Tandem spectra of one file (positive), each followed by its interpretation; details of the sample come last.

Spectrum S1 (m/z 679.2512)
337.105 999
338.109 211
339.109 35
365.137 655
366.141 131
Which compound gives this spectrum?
Tentative composition C38H40NaO10+. Another ion of the same compound would help confirm this. Confidence 0.60. Observed at 5.8 min.

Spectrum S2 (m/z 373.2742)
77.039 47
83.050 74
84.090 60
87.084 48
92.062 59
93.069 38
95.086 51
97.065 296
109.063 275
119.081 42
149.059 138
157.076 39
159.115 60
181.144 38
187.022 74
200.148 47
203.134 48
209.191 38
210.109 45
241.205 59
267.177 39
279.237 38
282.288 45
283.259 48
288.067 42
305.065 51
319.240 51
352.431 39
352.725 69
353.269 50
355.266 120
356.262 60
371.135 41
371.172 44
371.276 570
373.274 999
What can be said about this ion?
Peaks explained: 149.059 C9H9O2+, 97.065 C6H9O+. Tentative composition C24H37O3+. Observed at 5.8 min.

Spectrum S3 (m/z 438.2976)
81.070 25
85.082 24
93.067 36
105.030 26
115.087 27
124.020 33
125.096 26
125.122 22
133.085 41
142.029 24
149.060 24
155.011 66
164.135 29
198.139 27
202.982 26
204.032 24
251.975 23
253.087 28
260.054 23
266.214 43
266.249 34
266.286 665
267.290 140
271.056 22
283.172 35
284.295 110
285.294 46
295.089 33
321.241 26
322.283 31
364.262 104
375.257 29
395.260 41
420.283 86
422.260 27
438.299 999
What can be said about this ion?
Fragment formulas: 364.262 C18H39NO4P+, 284.295 C18H38NO+. Ion formula C21H45NO6P+; adduct and structure open. Observed at 5.9 min.

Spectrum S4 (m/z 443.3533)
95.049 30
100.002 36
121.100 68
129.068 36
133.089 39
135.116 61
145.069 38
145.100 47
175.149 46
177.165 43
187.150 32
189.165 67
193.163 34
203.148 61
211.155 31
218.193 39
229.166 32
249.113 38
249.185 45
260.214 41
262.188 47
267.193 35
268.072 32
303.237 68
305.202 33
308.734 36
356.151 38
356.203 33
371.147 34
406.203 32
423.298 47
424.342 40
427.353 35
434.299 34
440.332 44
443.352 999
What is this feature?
Ion formula C29H47O3+; adduct and structure open. A better scan would help confirm this. Observed at 5.8 min.

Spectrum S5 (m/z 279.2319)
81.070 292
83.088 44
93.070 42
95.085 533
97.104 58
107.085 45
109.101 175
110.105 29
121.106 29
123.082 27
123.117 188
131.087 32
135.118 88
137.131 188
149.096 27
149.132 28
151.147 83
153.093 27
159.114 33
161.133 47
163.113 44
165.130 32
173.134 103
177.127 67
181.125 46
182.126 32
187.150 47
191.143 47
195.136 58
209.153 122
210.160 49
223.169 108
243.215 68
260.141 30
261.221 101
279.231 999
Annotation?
Precursor loses H2O to 261.221, C4H8 to 223.169. Peaks explained: 223.169 C14H23O2+, 209.153 C13H21O2+, 123.117 C9H15+, 109.101 C8H13+, 95.085 C7H11+, 81.070 C6H9+. Probably FA 18:3, C18H30O2, as [M+H]+. Confidence 0.81. Observed at 5.8 min.

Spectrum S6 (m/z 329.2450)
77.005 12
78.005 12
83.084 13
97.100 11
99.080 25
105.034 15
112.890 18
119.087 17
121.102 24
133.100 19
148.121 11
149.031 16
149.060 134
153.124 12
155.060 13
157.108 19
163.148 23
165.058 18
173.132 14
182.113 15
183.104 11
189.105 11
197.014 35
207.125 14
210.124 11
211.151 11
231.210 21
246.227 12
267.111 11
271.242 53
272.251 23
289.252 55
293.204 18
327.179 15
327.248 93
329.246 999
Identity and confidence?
Assigned ions: 289.252 C20H33O+, 271.242 C20H31+, 163.148 C12H19+, 121.102 C9H13+, 105.034 C7H5O+, 99.080 C6H11O+. Tentative composition C20H34NaO2+. Observed at 5.9 min.

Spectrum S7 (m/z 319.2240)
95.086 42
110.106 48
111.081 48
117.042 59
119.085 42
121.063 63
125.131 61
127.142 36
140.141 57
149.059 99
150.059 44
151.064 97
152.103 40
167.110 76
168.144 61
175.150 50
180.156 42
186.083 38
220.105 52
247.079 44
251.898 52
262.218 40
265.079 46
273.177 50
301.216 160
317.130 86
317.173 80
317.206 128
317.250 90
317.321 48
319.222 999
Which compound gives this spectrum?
Low-mass fragments fit 119.085 C9H11+, 111.081 C7H11O+, 95.086 C7H11+. Observed at 5.8 min.

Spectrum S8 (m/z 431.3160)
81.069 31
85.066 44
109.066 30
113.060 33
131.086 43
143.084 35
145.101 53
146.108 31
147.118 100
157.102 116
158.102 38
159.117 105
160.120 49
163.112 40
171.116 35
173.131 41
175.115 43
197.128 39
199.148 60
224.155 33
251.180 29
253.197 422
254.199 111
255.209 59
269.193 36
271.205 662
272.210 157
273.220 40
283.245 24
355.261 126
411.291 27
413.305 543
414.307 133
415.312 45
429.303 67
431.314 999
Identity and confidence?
Precursor loses H2O to 413.305. Ion formula C27H43O4+; adduct and structure open. A better scan would help confirm this. Confidence 0.97. Observed at 5.9 min.

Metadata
Sample origin: Homo sapiens
Acquired on: maXis
Run details: material: feces
Data set: Danone fermentation study
